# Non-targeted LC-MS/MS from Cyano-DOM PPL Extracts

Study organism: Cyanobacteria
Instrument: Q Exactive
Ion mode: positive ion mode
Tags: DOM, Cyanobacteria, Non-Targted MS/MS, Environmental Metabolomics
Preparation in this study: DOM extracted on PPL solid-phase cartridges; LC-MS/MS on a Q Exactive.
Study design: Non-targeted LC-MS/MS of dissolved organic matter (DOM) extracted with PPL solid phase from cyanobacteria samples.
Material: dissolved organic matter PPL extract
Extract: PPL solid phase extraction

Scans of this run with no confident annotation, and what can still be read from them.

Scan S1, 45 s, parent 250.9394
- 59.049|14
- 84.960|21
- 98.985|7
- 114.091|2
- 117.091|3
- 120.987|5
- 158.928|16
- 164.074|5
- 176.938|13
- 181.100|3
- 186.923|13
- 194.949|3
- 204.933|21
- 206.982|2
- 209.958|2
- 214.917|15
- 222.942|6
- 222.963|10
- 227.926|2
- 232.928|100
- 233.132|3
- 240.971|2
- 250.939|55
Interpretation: Reads as inorganic or metal-containing ion.

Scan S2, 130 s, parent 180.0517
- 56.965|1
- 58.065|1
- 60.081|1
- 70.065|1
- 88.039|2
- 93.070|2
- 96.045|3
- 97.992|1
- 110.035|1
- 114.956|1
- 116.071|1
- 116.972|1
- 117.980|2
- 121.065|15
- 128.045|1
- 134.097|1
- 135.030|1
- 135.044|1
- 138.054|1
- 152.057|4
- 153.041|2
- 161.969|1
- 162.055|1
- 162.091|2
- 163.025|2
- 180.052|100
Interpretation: C6H6N5O2+; most likely C6H5N5O2 as [M+H]+. No structure assigned.

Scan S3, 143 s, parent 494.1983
- 84.045|17 "C4H6NO+"
- 96.044|4 "C5H6NO+"
- 98.060|7 "C5H8NO+"
- 102.055|13 "C4H8NO2+"
- 109.029|2
- 116.071|17 "C5H10NO2+"
- 126.055|38 "C6H8NO2+"
- 130.050|10 "C5H8NO3+"
- 138.055|87 "C7H8NO2+"
- 144.066|35 "C6H10NO3+"
- 148.061|100 "C5H10NO4+"
- 168.066|28 "C8H10NO3+"
- 186.076|22 "C8H12NO4+"
- 273.109|3
- 291.119|23 "C11H19N2O7+"
- 301.140|18 "C13H21N2O6+"
- 329.097|3
- 329.134|17 "C14H21N2O7+"
- 476.185|8 "C19H30N3O11+ loss of H2O"
Interpretation: Tentatively CC(=O)NC1C(O)OC(CO)C(O)C1OC(C)C(=O)NC(C)C(=O)NC(CCC(=O)O)C(=O)O or a related isomer (C19H31N3O12, [M+H]+).
Chance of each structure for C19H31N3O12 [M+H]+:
- CC(=O)NC1C(O)OC(CO)C(O)C1OC(C)C(=O)NC(C)C(=O)NC(CCC(=O)O)C(=O)O, p=59%
- other, p=41%

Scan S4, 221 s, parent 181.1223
- 57.070|23 "C4H9+"
- 69.034|18 "C4H5O+"
- 79.054|5 "C6H7+"
- 83.049|22 "C5H7O+ loss of C6H10O"
- 93.070|11 "C7H9+ loss of C4H8O2"
- 95.049|22 "C6H7O+ loss of C5H10O"
- 97.065|13 "C6H9O+ loss of C5H8O"
- 107.086|14 "C8H11+ loss of C3H6O2"
- 111.081|7 "C7H11O+ loss of C4H6O"
- 111.969|14
- 116.972|47
- 121.065|10 "C8H9O+ loss of C3H8O"
- 121.101|32 "C9H13+ loss of C2H4O2"
- 123.081|47 "C8H11O+ loss of C3H6O"
- 125.060|89 "C7H9O2+ loss of C4H8"
- 129.979|7
- 135.080|19 "C9H11O+ loss of C2H6O"
- 135.117|11 "C10H15+ loss of CH2O2"
- 138.055|6
- 139.075|13 "C8H11O2+ loss of C3H6"
- 139.964|5
- 139.988|24
- 145.101|9 "C11H13+ loss of 2 H2O"
- 153.091|9 "C9H13O2+ loss of C2H4"
- 157.974|5
- 163.075|13
- 163.112|100 "C11H15O+ loss of H2O"
- 181.122|76 "precursor"
Interpretation: C11H17O2+; most likely C11H16O2 as [M+H]+. No structure assigned.

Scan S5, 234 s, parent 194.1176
- 58.065|12 "C3H8N+"
- 93.070|4 "C7H9+"
- 105.034|11 "C7H5O+ loss of C4H11NO"
- 107.049|2 "C7H7O+ loss of C4H9NO"
- 107.960|1
- 108.961|2
- 111.081|4 "C7H11O+ loss of C4H5NO"
- 111.969|1
- 135.044|35 "C8H7O2+ loss of C3H9N"
- 135.079|1
- 136.086|1
- 152.951|1
- 153.091|5 "C9H13O2+ loss of C2H3N"
- 176.070|1
- 177.113|2
- 194.117|100 "precursor"
Interpretation: Tentatively (4-carboxyphenyl)methyl-trimethylazanium, C[N+](C)(C)Cc1ccc(C(=O)O)cc1 or a related isomer (C11H16NO2, [M]+).
Chance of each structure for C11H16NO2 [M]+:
- (4-carboxyphenyl)methyl-trimethylazanium, C[N+](C)(C)Cc1ccc(C(=O)O)cc1, p=33%
- (3-carboxyphenyl)methyl-trimethylazanium, C[N+](C)(C)Cc1cccc(C(=O)O)c1, p=6%
- other, p=61%

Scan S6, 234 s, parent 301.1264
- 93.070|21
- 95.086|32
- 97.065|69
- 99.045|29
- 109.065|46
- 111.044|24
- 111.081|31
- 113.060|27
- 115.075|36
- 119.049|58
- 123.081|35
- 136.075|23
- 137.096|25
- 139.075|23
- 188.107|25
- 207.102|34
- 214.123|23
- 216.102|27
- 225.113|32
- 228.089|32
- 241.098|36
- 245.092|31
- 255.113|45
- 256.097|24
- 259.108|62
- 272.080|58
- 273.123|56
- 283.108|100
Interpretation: Low-mass fragments fit 123.081 C8H11O+, 115.075 C6H11O2+, 113.060 C6H9O2+, 111.081 C7H11O+, 111.044 C6H7O2+, 109.065 C7H9O+, 99.045 C5H7O2+, 97.065 C6H9O+, 95.086 C7H11+, 93.070 C7H9+.

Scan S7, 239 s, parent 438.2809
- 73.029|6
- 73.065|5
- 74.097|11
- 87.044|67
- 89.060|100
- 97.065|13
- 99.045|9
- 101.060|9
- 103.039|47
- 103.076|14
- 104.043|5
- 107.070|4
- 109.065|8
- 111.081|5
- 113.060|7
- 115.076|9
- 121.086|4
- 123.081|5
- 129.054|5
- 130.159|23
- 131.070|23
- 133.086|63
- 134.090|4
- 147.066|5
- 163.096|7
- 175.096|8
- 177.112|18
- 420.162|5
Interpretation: Low-mass fragments fit 131.070 C6H11O3+, 130.159 C8H20N+, 123.081 C8H11O+, 115.076 C6H11O2+, 113.060 C6H9O2+, 103.076 C5H11O2+, 103.039 C4H7O3+, 101.060 C5H9O2+, 99.045 C5H7O2+, 97.065 C6H9O+, 89.060 C4H9O2+, 87.044 C4H7O2+, 74.097 C4H12N+, 73.029 C3H5O2+. Commonly read as 89.060 (polyethylene glycol unit), though other structures fit. Ranked ion formulas (unconfirmed): C19H40N3O8+ 0.12.

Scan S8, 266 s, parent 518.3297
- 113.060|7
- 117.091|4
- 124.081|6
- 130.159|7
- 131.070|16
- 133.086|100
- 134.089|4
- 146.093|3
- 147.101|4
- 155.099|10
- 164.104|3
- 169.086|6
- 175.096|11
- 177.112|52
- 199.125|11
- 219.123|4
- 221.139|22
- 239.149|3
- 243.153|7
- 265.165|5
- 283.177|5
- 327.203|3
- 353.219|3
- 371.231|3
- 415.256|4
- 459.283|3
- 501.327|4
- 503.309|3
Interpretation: Low-mass fragments fit 130.159 C8H20N+, 113.060 C6H9O2+.

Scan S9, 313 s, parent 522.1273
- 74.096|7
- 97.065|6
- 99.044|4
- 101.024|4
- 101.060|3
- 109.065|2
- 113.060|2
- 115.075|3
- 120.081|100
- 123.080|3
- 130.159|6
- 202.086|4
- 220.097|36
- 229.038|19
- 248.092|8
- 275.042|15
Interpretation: Ranked ion formulas (unconfirmed): C23H24NO13+ 0.63. If C23H24NO13+: fragment formulas: 248.092 C13H14NO4+, 220.097 C12H14NO3+, 120.081 C8H10N+, 99.044 C5H7O2+, 97.065 C6H9O+, 74.096 C4H12N+.

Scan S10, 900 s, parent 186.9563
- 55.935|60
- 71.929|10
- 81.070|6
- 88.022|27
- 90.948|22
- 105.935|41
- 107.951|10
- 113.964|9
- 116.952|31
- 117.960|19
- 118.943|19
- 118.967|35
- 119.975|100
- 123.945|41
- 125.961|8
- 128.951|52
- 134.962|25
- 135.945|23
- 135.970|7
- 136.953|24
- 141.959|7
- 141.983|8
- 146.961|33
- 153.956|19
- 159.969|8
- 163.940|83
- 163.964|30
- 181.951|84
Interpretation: Reads as inorganic or metal-containing ion.
